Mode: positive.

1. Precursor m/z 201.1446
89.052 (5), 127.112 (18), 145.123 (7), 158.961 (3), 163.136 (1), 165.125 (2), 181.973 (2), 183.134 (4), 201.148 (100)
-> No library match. No confident formula. Mass differences fit H2O to 183.134, 2 H2O to 165.125. RT 4.3 min.

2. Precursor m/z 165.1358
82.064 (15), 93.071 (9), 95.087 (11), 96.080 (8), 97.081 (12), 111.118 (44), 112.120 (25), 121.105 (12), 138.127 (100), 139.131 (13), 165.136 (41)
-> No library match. No confident formula. Low-mass fragments fit 111.118 C8H15+. RT 4.3 min.

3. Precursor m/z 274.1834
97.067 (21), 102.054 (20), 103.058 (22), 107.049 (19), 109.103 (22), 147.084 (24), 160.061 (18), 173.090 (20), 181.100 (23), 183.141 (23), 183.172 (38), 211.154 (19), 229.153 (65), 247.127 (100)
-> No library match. No confident formula. Low-mass fragments fit 109.103 C8H13+, 102.054 C4H8NO2+. RT 4.3 min.

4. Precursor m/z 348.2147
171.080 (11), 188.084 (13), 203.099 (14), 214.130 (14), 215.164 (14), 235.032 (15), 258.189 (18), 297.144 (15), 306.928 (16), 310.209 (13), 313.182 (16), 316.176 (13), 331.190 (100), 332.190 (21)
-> Ion formula probably C20H30NO4+. This scan alone may not settle the call. Much of the strong signal is not assigned to this ion. RT 4.4 min.

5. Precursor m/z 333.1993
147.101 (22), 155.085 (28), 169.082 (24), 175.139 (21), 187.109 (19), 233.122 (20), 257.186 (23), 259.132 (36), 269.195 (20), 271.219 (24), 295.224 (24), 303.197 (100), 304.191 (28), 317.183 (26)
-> Ion formula probably C20H27O4+. What was isolated is the M+2 isotope of that ion. RT 4.4 min.

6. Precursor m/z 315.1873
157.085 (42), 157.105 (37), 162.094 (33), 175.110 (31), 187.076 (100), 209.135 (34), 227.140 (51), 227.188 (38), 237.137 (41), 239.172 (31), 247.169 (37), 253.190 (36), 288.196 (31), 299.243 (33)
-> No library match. No confident formula. RT 4.5 min.

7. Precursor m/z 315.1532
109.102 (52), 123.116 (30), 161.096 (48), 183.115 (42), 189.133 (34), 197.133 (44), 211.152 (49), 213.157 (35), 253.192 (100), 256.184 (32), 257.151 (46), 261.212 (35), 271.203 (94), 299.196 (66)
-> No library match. No confident formula. Low-mass fragments fit 109.102 C8H13+. RT 4.5 min.

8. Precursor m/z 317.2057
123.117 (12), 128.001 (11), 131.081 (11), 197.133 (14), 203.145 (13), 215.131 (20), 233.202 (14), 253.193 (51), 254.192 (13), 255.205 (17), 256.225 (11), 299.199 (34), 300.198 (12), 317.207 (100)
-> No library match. Ranked ion formulas (unconfirmed): C15H29N2O5+ 0.50. Top candidate: [M+H]+ of C15H28N2O5. Under C15H29N2O5+: fragments: 299.199 C15H27N2O4+, 255.205 C14H27N2O2+, 253.193 C14H25N2O2+, 203.145 C14H19O+, 131.081 C5H11N2O2+, 123.117 C9H15+. RT 4.5 min.

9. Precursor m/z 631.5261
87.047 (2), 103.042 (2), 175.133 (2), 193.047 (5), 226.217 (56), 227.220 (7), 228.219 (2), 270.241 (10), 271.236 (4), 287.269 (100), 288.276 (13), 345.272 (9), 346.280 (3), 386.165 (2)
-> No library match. Ranked ion formulas (unconfirmed): C35H71N2O7+ 0.14. RT 4.6 min.

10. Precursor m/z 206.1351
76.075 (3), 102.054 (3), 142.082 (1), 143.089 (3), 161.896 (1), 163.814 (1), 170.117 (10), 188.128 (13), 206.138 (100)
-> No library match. No confident formula. Low-mass fragments fit 102.054 C4H8NO2+. RT 4.6 min.

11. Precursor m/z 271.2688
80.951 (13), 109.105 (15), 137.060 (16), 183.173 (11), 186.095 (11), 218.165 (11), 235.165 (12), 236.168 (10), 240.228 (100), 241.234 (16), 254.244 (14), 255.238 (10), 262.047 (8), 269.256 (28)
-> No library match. No confident formula. Mass differences fit NH3 to 254.244, CH5N to 240.228. RT 4.6 min.

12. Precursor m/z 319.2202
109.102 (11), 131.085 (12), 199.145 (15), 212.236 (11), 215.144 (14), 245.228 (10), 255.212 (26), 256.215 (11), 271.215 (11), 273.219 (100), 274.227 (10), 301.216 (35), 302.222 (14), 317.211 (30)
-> Ion formula probably C20H29O3+. What was isolated is the M+2 isotope of that ion. RT 4.8 min.

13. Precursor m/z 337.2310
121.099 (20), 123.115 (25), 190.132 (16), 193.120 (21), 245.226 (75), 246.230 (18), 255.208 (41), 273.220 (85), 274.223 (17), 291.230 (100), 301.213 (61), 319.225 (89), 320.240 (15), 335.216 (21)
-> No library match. No confident formula. Mass differences fit 2 H2O to 301.213. RT 4.8 min.

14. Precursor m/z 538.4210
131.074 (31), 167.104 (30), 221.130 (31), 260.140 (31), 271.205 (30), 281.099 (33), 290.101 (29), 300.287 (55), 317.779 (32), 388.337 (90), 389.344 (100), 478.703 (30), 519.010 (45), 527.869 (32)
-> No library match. Ranked ion formulas (unconfirmed): C28H61NO6P+ 0.15. RT 4.9 min.

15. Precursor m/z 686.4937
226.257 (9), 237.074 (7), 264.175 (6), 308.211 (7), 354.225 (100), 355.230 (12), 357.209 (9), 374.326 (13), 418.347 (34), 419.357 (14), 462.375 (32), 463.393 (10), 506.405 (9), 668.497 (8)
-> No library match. Ranked ion formulas (unconfirmed): C41H68NO7+ 0.11. RT 4.9 min.

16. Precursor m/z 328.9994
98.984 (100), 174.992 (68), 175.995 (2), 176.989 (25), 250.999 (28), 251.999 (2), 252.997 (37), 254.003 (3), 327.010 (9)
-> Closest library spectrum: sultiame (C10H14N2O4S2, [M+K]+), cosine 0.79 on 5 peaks; too weak to name it. No confident formula. RT 5.0 min.

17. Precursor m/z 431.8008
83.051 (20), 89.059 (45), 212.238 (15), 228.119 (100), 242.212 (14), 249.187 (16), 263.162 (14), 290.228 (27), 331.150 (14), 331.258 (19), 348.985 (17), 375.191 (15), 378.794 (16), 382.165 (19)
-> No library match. No confident formula. Low-mass fragments fit 89.059 C4H9O2+. RT 5.0 min.

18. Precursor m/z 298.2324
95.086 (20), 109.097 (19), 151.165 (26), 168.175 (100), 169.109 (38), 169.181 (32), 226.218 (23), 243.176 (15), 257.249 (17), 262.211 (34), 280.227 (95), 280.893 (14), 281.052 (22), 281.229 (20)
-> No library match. No confident formula. Mass differences fit 2 H2O to 262.211. Low-mass fragments fit 168.175 C11H22N+. RT 5.0 min.

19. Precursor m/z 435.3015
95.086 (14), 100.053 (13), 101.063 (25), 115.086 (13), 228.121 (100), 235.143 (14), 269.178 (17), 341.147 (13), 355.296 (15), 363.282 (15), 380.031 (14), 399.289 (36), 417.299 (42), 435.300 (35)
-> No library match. No confident formula. Low-mass fragments fit 115.086 C5H11N2O+, 95.086 C7H11+. RT 5.1 min.

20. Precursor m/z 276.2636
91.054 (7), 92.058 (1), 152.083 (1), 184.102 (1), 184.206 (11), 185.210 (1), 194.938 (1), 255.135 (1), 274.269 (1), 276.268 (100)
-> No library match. Ranked ion formulas (unconfirmed): C14H34N3O2+ 0.16. RT 5.1 min.

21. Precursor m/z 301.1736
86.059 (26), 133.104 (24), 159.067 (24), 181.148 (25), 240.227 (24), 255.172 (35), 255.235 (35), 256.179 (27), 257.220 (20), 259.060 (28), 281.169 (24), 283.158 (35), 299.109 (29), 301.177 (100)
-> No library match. No confident formula. Mass differences fit HF to 281.169. Low-mass fragments fit 86.059 C4H8NO+. RT 5.1 min.

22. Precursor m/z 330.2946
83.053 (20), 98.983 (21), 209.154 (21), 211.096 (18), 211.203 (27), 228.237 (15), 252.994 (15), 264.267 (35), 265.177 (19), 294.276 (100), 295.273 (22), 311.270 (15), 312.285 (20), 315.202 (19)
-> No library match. No confident formula. Mass differences fit H2O to 312.285, 2 H2O to 294.276. RT 5.1 min.

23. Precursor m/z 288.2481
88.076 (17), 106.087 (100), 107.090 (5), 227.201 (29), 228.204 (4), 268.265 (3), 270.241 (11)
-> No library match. No confident formula. Low-mass fragments fit 88.076 C4H10NO+. RT 5.2 min.

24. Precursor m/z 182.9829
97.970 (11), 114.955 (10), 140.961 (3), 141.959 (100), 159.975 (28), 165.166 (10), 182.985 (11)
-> Reads as inorganic or metal-containing ion. This scan alone may not settle the call. RT 5.3 min.

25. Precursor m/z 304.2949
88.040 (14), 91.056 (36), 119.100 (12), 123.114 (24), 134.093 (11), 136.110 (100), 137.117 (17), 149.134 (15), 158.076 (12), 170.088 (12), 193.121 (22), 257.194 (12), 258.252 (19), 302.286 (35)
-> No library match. No confident formula. Mass differences fit C2H6O to 258.252. Low-mass fragments fit 88.040 C3H6NO2+. RT 5.4 min.

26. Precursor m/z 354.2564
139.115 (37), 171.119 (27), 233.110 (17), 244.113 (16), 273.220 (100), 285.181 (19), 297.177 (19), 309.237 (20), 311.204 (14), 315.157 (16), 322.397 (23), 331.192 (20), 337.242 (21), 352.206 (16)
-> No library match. No confident formula. Mass differences fit CH3NO to 309.237. RT 5.4 min.

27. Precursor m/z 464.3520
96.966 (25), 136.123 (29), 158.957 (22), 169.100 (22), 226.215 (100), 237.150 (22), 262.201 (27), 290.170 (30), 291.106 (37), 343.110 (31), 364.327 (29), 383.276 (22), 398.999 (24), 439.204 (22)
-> Ion formula probably C24H50NO7+. This scan alone may not settle the call. RT 5.5 min.

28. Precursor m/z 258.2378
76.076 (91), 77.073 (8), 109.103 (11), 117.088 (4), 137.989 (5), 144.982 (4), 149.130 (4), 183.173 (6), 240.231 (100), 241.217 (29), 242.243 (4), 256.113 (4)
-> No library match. No confident formula. RT 5.5 min.

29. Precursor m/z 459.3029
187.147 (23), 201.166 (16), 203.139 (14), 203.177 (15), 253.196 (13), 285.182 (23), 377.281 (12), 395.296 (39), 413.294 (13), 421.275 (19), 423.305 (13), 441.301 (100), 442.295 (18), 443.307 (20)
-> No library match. No confident formula. Mass differences fit CH2O2 to 413.294. RT 5.5 min.

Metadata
Organism: Homo sapiens
Mass spectrometer: maXis
Preparation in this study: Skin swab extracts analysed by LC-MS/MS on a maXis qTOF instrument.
Material: skin swab extract
Data set: skin swabs
